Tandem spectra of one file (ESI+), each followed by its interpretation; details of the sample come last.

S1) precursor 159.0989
m/z 78.994 ... 6 | 81.063 ... 10 | 85.061 ... 4 | 90.940 ... 4 | 95.056 ... 3 | 95.077 ... 4 | 97.028 ... 5 | 97.058 ... 17 | 123.083 ... 7 | 124.127 ... 4 | 128.946 ... 5 | 135.942 ... 9 | 135.972 ... 5 | 140.071 ... 5 | 141.088 ... 100 <C6H14NaO2+ loss of H2O> | 141.959 ... 4 | 142.098 ... 5 | 146.958 ... 8
ID: Best ion formula, uncertain: C6H16NaO3+. Another ion of the same compound would help confirm this. Confidence 0.59. RT = 108 s

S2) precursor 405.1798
m/z 142.935 ... 5 | 149.060 ... 4 <C9H9O2+> | 151.007 ... 5 | 168.919 ... 6 | 171.060 ... 5 | 181.054 ... 19 | 199.062 ... 23 | 200.054 ... 5 | 201.062 ... 5 | 217.073 ... 26 | 227.062 ... 4 | 235.089 ... 15 | 236.091 ... 5 | 244.878 ... 4 | 245.071 ... 100 <C16H9N2O+> | 246.070 ... 6 | 247.128 ... 5 | 248.915 ... 7 | 262.952 ... 4 | 263.025 ... 5 | 263.081 ... 64 <C16H11N2O2+> | 264.086 ... 17 | 265.086 ... 5 | 266.084 ... 5 | 267.062 ... 6 <C16H11O4+> | 267.139 ... 4 <C18H19O2+> | 279.114 ... 6 | 286.107 ... 4 | 311.010 ... 6 | 337.099 ... 4 | 341.159 ... 15 | 359.173 ... 28 <C23H23N2O2+ loss of CH2O2> | 360.176 ... 6 | 363.171 ... 6 <C22H23N2O3+ loss of C2H2O> | 389.059 ... 4 | 405.186 ... 7
ID: Best ion formula, uncertain: C24H25N2O4+. This scan alone may not settle the call. Confidence 0.73. RT = 94 s

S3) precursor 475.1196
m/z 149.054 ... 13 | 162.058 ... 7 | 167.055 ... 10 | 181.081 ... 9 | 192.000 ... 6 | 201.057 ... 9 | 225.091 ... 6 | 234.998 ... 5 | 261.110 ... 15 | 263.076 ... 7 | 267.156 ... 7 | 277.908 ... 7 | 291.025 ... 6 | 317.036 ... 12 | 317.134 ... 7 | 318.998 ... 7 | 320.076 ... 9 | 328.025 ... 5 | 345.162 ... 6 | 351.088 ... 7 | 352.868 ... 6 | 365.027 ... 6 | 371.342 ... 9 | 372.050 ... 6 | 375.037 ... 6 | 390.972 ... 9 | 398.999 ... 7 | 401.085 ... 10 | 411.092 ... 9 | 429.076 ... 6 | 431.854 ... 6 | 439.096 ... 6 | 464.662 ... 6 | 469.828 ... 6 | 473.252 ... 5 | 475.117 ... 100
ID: Ion formula C21H24NaO11+; adduct and structure open. Another ion of the same compound would help confirm this. RT = 120 s

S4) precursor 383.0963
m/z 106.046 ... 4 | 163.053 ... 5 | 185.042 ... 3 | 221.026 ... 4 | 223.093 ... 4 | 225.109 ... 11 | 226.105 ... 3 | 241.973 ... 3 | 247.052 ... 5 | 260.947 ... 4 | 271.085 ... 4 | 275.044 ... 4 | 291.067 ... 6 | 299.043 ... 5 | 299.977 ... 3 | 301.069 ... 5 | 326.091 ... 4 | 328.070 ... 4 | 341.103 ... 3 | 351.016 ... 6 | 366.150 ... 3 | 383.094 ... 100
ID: Best ion formula, uncertain: C15H20NaO10+. This scan alone may not settle the call. RT = 110 s

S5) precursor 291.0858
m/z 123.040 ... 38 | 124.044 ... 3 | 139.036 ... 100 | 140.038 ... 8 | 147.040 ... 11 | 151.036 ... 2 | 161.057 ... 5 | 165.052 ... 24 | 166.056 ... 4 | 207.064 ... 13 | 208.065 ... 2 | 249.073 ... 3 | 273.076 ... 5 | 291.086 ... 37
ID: Ion formula C15H15O6+; adduct and structure open. This scan alone may not settle the call. Some main peaks are unassigned, so the spectrum may be mixed. RT = 128 s

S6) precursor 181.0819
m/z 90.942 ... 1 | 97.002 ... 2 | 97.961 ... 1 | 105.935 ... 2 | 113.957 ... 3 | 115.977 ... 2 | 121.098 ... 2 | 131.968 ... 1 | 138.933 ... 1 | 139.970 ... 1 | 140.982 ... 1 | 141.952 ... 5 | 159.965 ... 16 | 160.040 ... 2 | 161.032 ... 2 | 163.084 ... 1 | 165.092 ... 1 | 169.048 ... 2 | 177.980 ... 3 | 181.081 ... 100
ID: Likely inorganic or metal-containing ion. This scan alone may not settle the call. Confidence 0.69. RT = 107 s

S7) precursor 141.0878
m/z 90.940 ... 12 | 97.060 ... 100 <C4H10NaO+ loss of C2H4O> | 101.959 ... 6 | 113.095 ... 10 | 113.959 ... 7 | 116.961 ... 7 | 117.932 ... 6 | 118.047 ... 16 | 125.101 ... 9 | 126.035 ... 10 | 131.973 ... 5 | 136.951 ... 8 | 141.087 ... 31 <precursor>
ID: Best ion formula, uncertain: C6H14NaO2+. This scan alone may not settle the call. Confidence 0.75. RT = 106 s.
Possible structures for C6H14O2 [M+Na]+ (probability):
  2-Butoxyethanol, CCCCOCCO (0.15)
  none of these (0.85)

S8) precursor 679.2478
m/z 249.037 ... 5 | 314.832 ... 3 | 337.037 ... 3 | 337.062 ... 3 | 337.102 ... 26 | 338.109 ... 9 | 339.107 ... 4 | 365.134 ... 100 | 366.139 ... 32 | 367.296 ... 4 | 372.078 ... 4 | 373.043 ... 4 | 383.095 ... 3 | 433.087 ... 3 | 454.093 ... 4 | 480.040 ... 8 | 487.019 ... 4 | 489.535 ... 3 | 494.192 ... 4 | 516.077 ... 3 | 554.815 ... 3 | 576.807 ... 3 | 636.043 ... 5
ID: Tentative formulas, best first: C29H43O18+, score 0.09. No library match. RT = 111 s

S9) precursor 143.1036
m/z 83.043 ... 2 | 83.080 ... 3 | 85.060 ... 15 | 97.097 ... 12 | 101.094 ... 1 | 107.081 ... 29 | 114.005 ... 2 | 118.955 ... 1 | 120.040 ... 1 | 125.093 ... 67 <C6H14NaO+ loss of H2O> | 126.088 ... 2 | 129.045 ... 3 | 130.963 ... 3 | 131.970 ... 1 | 136.951 ... 1 | 143.104 ... 100 <precursor>
ID: Best ion formula, uncertain: C6H16NaO2+. Another ion of the same compound would help confirm this. Confidence 0.82. RT = 91 s

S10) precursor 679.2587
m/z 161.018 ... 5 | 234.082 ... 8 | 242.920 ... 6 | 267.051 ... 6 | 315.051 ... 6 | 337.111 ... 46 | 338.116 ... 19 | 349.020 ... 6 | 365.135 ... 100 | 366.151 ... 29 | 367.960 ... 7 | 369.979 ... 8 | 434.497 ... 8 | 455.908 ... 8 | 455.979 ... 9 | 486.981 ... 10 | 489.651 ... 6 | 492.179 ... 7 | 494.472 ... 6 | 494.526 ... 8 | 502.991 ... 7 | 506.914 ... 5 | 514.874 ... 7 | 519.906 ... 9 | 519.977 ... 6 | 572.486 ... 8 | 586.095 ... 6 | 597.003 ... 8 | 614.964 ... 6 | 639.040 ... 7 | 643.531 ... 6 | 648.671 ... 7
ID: Tentative formulas, best first: C33H43O15+, score 0.19. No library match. RT = 99 s

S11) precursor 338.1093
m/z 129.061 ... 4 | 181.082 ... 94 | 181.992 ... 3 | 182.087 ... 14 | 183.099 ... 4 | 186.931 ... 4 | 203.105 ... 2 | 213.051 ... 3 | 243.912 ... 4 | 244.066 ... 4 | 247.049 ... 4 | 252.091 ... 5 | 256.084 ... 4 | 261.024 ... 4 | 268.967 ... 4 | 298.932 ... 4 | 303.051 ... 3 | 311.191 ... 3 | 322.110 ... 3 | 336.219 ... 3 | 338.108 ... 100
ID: No formula scored well. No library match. RT = 109 s

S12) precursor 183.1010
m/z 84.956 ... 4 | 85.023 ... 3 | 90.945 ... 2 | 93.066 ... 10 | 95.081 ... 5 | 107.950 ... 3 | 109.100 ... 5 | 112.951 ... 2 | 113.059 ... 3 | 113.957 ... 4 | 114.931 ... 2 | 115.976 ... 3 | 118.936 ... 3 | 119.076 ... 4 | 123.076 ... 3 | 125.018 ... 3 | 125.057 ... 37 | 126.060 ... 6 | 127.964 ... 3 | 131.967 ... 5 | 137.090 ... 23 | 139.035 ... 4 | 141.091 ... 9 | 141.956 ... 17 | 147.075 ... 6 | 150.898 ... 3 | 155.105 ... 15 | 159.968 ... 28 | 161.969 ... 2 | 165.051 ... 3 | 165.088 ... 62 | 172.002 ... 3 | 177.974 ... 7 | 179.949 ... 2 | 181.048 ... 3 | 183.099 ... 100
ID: Ion C10H15O3+, likely [M+H]+ of C10H14O3; structure open. RT = 128 s

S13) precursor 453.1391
m/z 85.023 ... 7 | 110.028 ... 5 | 119.017 ... 4 | 123.039 ... 15 | 127.064 ... 8 | 139.035 ... 32 | 147.043 ... 6 <C9H7O2+> | 165.055 ... 15 <C9H9O3+> | 173.007 ... 5 <C6H5O6+> | 185.115 ... 7 <C10H17O3+> | 215.023 ... 4 | 215.060 ... 4 | 215.085 ... 7 <C17H11+> | 223.083 ... 6 | 225.108 ... 14 | 251.087 ... 6 | 252.145 ... 4 | 253.004 ... 8 | 266.921 ... 5 | 273.082 ... 12 <C8H17O10+> | 274.080 ... 8 | 285.084 ... 5 | 291.086 ... 100 <C15H15O6+> | 292.092 ... 6 | 293.107 ... 5 | 323.173 ... 5 | 327.056 ... 4 | 336.907 ... 6 | 347.013 ... 8 | 361.998 ... 7 | 371.156 ... 9 | 377.063 ... 7 | 394.118 ... 5 | 401.487 ... 10 | 413.958 ... 5 | 415.957 ... 5
ID: Ion C21H25O11+, likely [M+H]+ of C21H24O11; structure open. Confidence 0.85. RT = 120 s.
Possible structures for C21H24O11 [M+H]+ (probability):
  Catechin-5-O-glucoside, OCC1OC(Oc2cc(O)cc3c2CC(O)C(c2ccc(O)c(O)c2)O3)C(O)C(O)C1O (0.15)
  Catechin 7-O-glucopyranoside, OCC1OC(Oc2cc(O)c3c(c2)OC(c2ccc(O)c(O)c2)C(O)C3)C(O)C(O)C1O (0.12)
  OCC1OC(Oc2cc(O)c3c(c2)OC(c2cc(O)cc(O)c2)C(O)C3)C(O)C(O)C1O (0.09)
  Catechin 3-O-glucose, OCC1OC(OC2Cc3c(O)cc(O)cc3OC2c2ccc(O)c(O)c2)C(O)C(O)C1O (0.05)
  none of these (0.59)

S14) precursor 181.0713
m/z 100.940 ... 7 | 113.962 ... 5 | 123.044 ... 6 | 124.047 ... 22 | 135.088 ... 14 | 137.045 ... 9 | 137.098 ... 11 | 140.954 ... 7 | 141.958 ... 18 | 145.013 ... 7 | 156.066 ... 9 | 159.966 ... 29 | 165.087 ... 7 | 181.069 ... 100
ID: Ion formula C7H9N4O2+; adduct and structure open. This scan alone may not settle the call. RT = 98 s

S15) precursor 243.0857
m/z 123.040 ... 21 | 125.057 ... 8 | 137.055 ... 8 | 138.028 ... 7 | 140.045 ... 51 | 141.050 ... 7 | 152.044 ... 7 | 155.069 ... 100 <C8H11O3+ loss of C3H4O3> | 156.073 ... 18 | 165.054 ... 27 <C9H9O3+ loss of C2H6O3> | 168.034 ... 10 | 169.055 ... 9 | 173.081 ... 31 <C8H13O4+ loss of C3H2O2> | 179.007 ... 9 | 180.043 ... 17 | 181.046 ... 68 | 183.067 ... 8 | 183.101 ... 8 | 183.171 ... 7 | 193.045 ... 12 | 194.056 ... 7 | 195.063 ... 8 <C10H11O4+ loss of CH4O2> | 197.080 ... 17 <C10H13O4+ loss of CH2O2> | 204.053 ... 8 | 207.060 ... 8 | 214.934 ... 9 | 218.034 ... 11 | 221.075 ... 8 | 222.070 ... 10 | 224.011 ... 8 | 225.068 ... 18 | 225.152 ... 9 | 226.074 ... 12 | 227.084 ... 9 | 233.099 ... 12 | 243.086 ... 44 <precursor>
ID: Best ion formula, uncertain: C11H15O6+. Confidence 0.83. RT = 117 s.
Possible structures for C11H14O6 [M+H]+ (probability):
  2,3-dihydroxy-1-(4-hydroxy-3,5-dimethoxyphenyl)propan-1-one, COc1cc(C(=O)C(O)CO)cc(OC)c1O (0.31)
  3,3-dihydroxy-1-(4-hydroxy-3,5-dimethoxyphenyl)propan-1-one, COc1cc(C(=O)CC(O)O)cc(OC)c1O (0.08)
  none of these (0.61)

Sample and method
Species: Homo sapiens
Mass spectrometer: maXis
Material: skin
Clinical group: healthy
Dataset: DrugMetabolism
